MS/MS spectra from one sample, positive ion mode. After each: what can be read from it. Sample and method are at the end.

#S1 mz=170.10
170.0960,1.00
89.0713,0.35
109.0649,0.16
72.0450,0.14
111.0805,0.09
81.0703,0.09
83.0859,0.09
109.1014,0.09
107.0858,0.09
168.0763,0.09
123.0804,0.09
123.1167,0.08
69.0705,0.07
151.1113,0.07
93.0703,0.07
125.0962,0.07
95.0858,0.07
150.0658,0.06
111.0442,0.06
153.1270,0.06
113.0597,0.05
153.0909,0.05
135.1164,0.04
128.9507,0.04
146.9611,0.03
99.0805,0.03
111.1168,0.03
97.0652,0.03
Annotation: By mass alone: 123.1167 C9H15+, 111.1168 C8H15+, 109.1014 C8H13+, 107.0858 C8H11+, 95.0858 C7H11+, 93.0703 C7H9+, 89.0713 C3H9N2O+, 83.0859 C6H11+, 81.0703 C6H9+, 69.0705 C5H9+. No formula scored well. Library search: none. RT 751 s.

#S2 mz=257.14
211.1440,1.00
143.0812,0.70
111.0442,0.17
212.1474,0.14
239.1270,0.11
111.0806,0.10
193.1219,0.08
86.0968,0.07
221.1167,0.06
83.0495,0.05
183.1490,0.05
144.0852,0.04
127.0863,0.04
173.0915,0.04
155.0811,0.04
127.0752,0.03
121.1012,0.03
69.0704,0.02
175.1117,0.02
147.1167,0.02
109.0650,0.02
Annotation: By mass alone: 111.0806 C7H11O+, 111.0442 C6H7O2+, 86.0968 C5H12N+, 83.0495 C5H7O+. No formula scored well. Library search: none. RT 751 s.

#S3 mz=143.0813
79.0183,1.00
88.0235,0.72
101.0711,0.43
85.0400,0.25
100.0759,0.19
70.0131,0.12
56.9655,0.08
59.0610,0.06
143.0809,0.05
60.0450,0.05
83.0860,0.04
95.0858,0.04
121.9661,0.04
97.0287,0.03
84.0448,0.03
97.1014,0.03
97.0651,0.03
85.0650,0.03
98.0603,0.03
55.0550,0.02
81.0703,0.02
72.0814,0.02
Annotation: By mass alone: 101.0711 C4H9N2O+, 100.0759 C5H10NO+, 85.0400 C3H5N2O+, 60.0450 C2H6NO+, 59.0610 C2H7N2+. No formula scored well. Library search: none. RT 752 s.

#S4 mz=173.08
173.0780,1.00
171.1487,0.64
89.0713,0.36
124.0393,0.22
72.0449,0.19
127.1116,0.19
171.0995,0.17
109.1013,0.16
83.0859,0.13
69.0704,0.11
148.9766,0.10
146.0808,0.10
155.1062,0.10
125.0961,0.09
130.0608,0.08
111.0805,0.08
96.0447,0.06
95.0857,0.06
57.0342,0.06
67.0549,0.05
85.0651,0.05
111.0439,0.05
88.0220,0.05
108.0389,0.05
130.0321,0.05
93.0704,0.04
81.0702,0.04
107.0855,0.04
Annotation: By mass alone: 111.0805 C7H11O+, 107.0855 C8H11+, 96.0447 C5H6NO+, 95.0857 C7H11+, 93.0704 C7H9+, 85.0651 C5H9O+, 83.0859 C6H11+, 81.0702 C6H9+, 69.0704 C5H9+, 67.0549 C5H7+, 57.0342 C3H5O+. No formula scored well. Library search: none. RT 752 s.

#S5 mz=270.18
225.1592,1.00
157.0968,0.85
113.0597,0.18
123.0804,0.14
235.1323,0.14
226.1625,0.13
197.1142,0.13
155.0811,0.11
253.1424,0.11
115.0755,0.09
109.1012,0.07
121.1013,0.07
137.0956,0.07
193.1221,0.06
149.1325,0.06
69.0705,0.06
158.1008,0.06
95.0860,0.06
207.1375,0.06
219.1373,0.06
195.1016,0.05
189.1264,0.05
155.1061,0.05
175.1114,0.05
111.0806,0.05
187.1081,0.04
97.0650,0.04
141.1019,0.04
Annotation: By mass alone: 121.1013 C9H13+, 115.0755 C6H11O2+, 113.0597 C6H9O2+, 109.1012 C8H13+, 95.0860 C7H11+, 69.0705 C5H9+. No formula scored well. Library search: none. RT 753 s.

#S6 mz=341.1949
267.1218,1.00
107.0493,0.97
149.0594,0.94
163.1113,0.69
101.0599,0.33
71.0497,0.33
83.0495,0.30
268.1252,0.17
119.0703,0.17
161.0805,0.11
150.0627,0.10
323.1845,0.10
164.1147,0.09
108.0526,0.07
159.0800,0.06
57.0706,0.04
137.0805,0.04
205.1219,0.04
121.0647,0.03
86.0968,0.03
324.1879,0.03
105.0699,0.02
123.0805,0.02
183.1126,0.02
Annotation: By mass alone: 119.0703 C5H11O3+, 107.0493 C7H7O+, 101.0599 C5H9O2+, 83.0495 C5H7O+, 71.0497 C4H7O+. No formula scored well. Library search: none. RT 753 s.

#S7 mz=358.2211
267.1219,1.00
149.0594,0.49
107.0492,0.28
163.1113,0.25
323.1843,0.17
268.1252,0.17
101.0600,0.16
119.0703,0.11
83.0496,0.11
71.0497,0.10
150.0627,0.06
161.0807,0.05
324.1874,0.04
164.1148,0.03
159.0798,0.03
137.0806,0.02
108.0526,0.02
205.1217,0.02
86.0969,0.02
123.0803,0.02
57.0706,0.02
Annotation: By mass alone: 119.0703 C5H11O3+, 107.0492 C7H7O+, 101.0600 C5H9O2+, 83.0496 C5H7O+, 71.0497 C4H7O+. No formula scored well. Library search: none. RT 754 s.

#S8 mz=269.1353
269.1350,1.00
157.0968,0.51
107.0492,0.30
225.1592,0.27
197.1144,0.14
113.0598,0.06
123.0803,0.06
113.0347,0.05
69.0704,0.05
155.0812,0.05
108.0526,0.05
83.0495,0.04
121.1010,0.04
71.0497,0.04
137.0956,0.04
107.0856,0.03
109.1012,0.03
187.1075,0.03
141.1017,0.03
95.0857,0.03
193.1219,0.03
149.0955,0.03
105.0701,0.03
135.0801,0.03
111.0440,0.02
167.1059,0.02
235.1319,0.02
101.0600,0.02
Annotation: By mass alone: 113.0598 C6H9O2+, 109.1012 C8H13+, 107.0856 C8H11+, 105.0701 C8H9+, 95.0857 C7H11+, 83.0495 C5H7O+, 71.0497 C4H7O+, 69.0704 C5H9+. No formula scored well. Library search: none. RT 754 s.

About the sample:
Organism: Nostoc punctiforme
Acquired on: Q Exactive
Preparation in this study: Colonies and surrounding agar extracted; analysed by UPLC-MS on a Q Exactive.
Genotype: wild type
Medium: BG110 agar (no nitrogen)
Strain: ATCC 29133 (PCC 73102)
Extract: colony and surrounding agar
Data set: Nostoc punctiforme ATCC 29133
